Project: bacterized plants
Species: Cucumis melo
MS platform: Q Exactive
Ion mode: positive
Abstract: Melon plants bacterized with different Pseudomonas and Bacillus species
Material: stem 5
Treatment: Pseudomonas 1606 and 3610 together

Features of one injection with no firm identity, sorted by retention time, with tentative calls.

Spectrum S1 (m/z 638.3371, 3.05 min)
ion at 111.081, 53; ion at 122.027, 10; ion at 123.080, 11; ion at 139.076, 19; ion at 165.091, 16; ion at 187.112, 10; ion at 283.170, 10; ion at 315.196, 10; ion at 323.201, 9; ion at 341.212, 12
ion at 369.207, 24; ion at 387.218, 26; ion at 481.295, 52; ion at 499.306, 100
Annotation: C33H52NO9S+; most likely C33H51NO9S as [M+H]+. No structure assigned.
Peak formulas, by exact mass: 111.081: C7H11O+; 122.027: C3H8NO2S+; 123.080: C8H11O+; 139.076: C8H11O2+; 165.091: C10H13O2+; 187.112: C13H15O+; 283.170: C19H23O2+; 315.196: C20H27O3+; 323.201: C22H27O2+; 341.212: C22H29O3+; 369.207: C23H29O4+; 387.218: C23H31O5+; 481.295: C30H41O5+; 499.306: C30H43O6+
Candidates for C33H51NO9S [M+H]+, with the chance of each: 0.14 CC1(C)C(=O)C(O)CC2C1=CCC1C2(C)C(=O)CC2(C)C(C(C)(O)C(=O)CC(SCC(N)C(=O)O)C(C)(C)O)C(O)CC12C (in silico); 0.86 not listed

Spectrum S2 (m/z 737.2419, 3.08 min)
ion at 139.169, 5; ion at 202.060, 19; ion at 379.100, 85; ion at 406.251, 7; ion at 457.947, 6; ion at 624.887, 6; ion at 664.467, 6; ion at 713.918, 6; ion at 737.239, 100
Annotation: Tentative composition C36H42NaO15+. This ion alone may not settle the call.
Peak formulas, by exact mass: 202.060: C10H11NaO3+•; 379.100: C16H20NaO9+; 737.239: precursor

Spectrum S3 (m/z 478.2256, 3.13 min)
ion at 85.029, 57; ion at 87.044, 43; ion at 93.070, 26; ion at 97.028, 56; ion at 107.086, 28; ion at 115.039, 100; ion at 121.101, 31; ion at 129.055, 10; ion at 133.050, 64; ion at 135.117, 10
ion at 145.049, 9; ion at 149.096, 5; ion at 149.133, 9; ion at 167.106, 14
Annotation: Formula candidates: C25H36NO6S+ (100% of fragment height). Assuming C25H36NO6S+: fragments: 167.106 C10H15O2+, 149.133 C11H17+, 149.096 C10H13O+, 145.049 C6H9O4+, 135.117 C10H15+, 133.050 C5H9O4+, 129.055 C6H9O3+, 121.101 C9H13+, 115.039 C5H7O3+, 107.086 C8H11+, 97.028 C5H5O2+, 93.070 C7H9+, 87.044 C4H7O2+, 85.029 C4H5O2+. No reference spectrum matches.
